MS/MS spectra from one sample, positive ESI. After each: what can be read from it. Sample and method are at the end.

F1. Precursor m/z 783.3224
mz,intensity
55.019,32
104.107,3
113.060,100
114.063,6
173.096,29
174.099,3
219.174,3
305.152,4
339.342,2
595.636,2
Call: By mass alone: 173.096 C12H13O+, 113.060 C6H9O2+. RT = 2809 s

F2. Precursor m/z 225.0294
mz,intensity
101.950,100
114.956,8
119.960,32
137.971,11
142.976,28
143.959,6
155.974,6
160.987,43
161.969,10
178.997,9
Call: Reads as inorganic or metal-containing ion. Confidence 0.80. RT = 2810 s

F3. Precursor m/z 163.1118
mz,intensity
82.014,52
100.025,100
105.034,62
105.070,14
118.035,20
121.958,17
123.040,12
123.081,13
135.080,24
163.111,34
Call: Tentative composition C11H15O+. The call may need more than this one scan. Some main peaks are unassigned, so the spectrum may be mixed. RT = 2810 s

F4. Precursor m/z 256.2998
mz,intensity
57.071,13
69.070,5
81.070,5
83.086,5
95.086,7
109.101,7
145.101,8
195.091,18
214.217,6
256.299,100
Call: Tentative composition C17H38N+. RT = 2810 s

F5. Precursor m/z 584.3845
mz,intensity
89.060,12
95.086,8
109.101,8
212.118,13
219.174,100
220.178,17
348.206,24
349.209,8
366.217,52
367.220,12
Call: By mass alone: 109.101 C8H13+, 95.086 C7H11+, 89.060 C4H9O2+. RT = 2811 s

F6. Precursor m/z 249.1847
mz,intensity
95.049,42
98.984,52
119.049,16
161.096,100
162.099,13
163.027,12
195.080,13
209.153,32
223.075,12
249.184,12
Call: C16H25O2+; most likely C16H24O2 as [M+H]+. No structure assigned. Confidence 0.76. RT = 2812 s.
Annotated peaks: 95.049 = C6H7O+ | 119.049 = C8H7O+ | 161.096 = C11H13O+ (C5H12O lost) | 209.153 = C13H21O2+ (C3H4 lost) | 249.184 = C16H25O2+ precursor

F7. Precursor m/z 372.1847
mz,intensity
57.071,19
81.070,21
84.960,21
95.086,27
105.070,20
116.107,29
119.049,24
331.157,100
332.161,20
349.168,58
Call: By mass alone: 119.049 C8H7O+, 116.107 C6H14NO+, 105.070 C8H9+, 95.086 C7H11+, 81.070 C6H9+. RT = 2813 s

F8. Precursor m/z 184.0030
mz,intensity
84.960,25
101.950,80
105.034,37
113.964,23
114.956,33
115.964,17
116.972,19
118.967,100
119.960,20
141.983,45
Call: Reads as inorganic or metal-containing ion. Confidence 0.80. RT = 2814 s

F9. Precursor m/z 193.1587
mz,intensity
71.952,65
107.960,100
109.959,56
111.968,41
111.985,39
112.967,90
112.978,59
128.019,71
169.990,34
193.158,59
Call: C13H21O+; most likely C13H20O as [M+H]+. No structure assigned. Some main peaks are unassigned, so the spectrum may be mixed. RT = 2814 s

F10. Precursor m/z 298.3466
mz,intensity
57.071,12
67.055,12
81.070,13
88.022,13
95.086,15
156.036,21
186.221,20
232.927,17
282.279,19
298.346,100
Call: By mass alone: 95.086 C7H11+, 81.070 C6H9+. RT = 2815 s

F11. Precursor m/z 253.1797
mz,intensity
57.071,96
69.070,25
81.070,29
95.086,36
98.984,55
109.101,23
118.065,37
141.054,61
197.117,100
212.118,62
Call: C15H25O3+; most likely C15H24O3 as [M+H]+. No structure assigned. Confidence 0.74. RT = 2818 s.
Annotated peaks: 57.071 = C4H9+ | 69.070 = C5H9+ | 81.070 = C6H9+ | 95.086 = C7H11+ | 109.101 = C8H13+ | 141.054 = C7H9O3+ | 197.117 = C11H17O3+ (C4H8 lost)

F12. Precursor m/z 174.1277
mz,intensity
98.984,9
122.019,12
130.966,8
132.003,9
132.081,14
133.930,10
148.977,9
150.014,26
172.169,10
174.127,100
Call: Tentative composition C12H16N+. The call may need more than this one scan. RT = 2818 s

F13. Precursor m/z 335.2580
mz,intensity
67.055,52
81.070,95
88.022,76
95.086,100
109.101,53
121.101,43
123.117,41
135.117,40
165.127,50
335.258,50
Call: By mass alone: 165.127 C11H17O+, 135.117 C10H15+, 123.117 C9H15+, 121.101 C9H13+, 109.101 C8H13+, 95.086 C7H11+, 81.070 C6H9+. RT = 2818 s

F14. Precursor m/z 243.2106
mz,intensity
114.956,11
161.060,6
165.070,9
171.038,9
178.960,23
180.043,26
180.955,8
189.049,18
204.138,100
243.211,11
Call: Composition C18H27+; not identified further. Another ion of the same compound would help confirm this. Some main peaks are unassigned, so the spectrum may be mixed. RT = 2819 s

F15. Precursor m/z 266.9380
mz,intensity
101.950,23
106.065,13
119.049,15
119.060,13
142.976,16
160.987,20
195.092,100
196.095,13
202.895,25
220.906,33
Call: Unassigned. RT = 2820 s

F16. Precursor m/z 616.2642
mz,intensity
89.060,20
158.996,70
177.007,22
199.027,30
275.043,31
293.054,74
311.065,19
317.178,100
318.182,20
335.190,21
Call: By mass alone: 89.060 C4H9O2+. Possible markers: 89.060 (polyethylene glycol unit). RT = 2820 s

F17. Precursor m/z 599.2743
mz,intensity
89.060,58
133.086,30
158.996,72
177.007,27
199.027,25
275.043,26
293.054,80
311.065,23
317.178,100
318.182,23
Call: By mass alone: 133.086 C6H13O3+, 89.060 C4H9O2+. Possible markers: 133.086 (polyethylene glycol unit), 89.060 (polyethylene glycol unit). RT = 2820 s

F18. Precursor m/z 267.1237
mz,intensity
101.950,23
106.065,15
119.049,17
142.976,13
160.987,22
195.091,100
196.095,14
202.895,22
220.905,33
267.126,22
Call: By mass alone: 106.065 C7H8N+. RT = 2821 s

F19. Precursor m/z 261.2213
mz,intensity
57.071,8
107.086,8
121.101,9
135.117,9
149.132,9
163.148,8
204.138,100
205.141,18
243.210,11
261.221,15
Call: Composition C18H29O+; not identified further. Some main peaks are unassigned, so the spectrum may be mixed. RT = 2821 s

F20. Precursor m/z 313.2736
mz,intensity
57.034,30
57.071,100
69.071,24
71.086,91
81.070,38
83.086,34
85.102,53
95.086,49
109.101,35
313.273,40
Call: Likely the lipid MG 16:0 (C19H38O4, [M+H-H2O]+). Confidence 0.89. RT = 2824 s.
Annotated peaks: 57.034 = C3H5O+ | 57.071 = C4H9+ | 69.071 = C5H9+ | 71.086 = C5H11+ | 81.070 = C6H9+ | 83.086 = C6H11+ | 85.102 = C6H13+ | 95.086 = C7H11+ | 109.101 = C8H13+ | 313.273 = C19H37O3+ precursor

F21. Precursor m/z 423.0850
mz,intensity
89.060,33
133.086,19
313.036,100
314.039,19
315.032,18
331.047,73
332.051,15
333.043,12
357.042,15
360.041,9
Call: By mass alone: 133.086 C6H13O3+, 89.060 C4H9O2+. Possible markers: 133.086 (polyethylene glycol unit), 89.060 (polyethylene glycol unit). RT = 2824 s

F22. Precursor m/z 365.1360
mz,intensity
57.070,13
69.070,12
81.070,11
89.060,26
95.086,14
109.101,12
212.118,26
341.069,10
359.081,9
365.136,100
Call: Tentative composition C20H22NaO5+. Confidence 0.69. RT = 2825 s.
Annotated peaks: 57.070 = C4H9+ | 69.070 = C5H9+ | 81.070 = C6H9+ | 95.086 = C7H11+ | 109.101 = C8H13+ | 212.118 = C13H17NaO+• | 365.136 = C20H22NaO5+ precursor

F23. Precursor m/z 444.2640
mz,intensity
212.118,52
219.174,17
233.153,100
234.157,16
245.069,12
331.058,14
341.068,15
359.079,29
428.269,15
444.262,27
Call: Not annotated. RT = 2828 s

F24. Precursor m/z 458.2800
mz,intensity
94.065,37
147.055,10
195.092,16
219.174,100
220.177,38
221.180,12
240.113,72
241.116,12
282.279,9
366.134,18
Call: By mass alone: 94.065 C6H8N+. RT = 2829 s

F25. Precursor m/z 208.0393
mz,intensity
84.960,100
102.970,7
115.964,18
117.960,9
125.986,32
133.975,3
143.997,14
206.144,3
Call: Reads as calcium adduct ion (CaC7H10N3O2+). A better scan would help confirm this. Confidence 0.79. RT = 2829 s

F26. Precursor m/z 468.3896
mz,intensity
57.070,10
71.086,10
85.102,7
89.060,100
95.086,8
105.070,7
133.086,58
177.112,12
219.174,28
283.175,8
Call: C24H54NO7+; most likely C24H50O7 as [M+NH4]+. No structure assigned. Likely class: Organooxygen compounds. Confidence 0.74. RT = 2830 s.
Annotated peaks: 57.070 = C4H9+ | 71.086 = C5H11+ | 85.102 = C6H13+ | 95.086 = C7H11+ | 105.070 = C8H9+ | 219.174 = C15H23O+ | 283.175 = C12H27O7+
Candidates for C24H50O7 [M+NH4]+, with the chance of each: Hexaethylene glycol monododecyl ether, CCCCCCCCCCCCOCCOCCOCCOCCOCCOCCO: 0.31 | none of these: 0.69

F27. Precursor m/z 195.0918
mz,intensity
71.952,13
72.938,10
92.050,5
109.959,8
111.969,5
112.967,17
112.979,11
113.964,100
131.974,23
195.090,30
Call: Reads as inorganic or metal-containing ion. Confidence 0.80. RT = 2831 s

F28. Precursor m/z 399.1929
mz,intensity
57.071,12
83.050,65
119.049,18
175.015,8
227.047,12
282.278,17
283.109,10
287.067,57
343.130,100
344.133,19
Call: Neutral losses: C4H8 to 343.130. By mass alone: 83.050 C5H7O+. Tentative formulas, best first: C20H32O6P+ (72% of fragment height). RT = 2833 s

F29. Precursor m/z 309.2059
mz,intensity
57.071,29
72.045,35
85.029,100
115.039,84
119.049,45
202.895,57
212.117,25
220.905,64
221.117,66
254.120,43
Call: By mass alone: 115.039 C5H7O3+, 85.029 C4H5O2+, 72.045 C3H6NO+. RT = 2834 s

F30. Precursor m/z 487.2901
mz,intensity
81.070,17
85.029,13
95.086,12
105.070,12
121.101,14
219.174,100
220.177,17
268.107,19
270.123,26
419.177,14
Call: Tentative composition C25H43O9+. Confidence 0.58. RT = 2834 s.
Annotated peaks: 81.070 = C6H9+ | 85.029 = C4H5O2+ | 95.086 = C7H11+ | 105.070 = C8H9+ | 121.101 = C9H13+ | 219.174 = C15H23O+

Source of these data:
Species: Nelumbo nucifera
MS platform: Q Exactive
Study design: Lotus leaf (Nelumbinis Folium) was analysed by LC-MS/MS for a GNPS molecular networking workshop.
Run details: method: Q Exactive; material: leaf
Title: Workshop molecular network
Tags: Lotus leaf (Nelumbinis Folium), GNPS
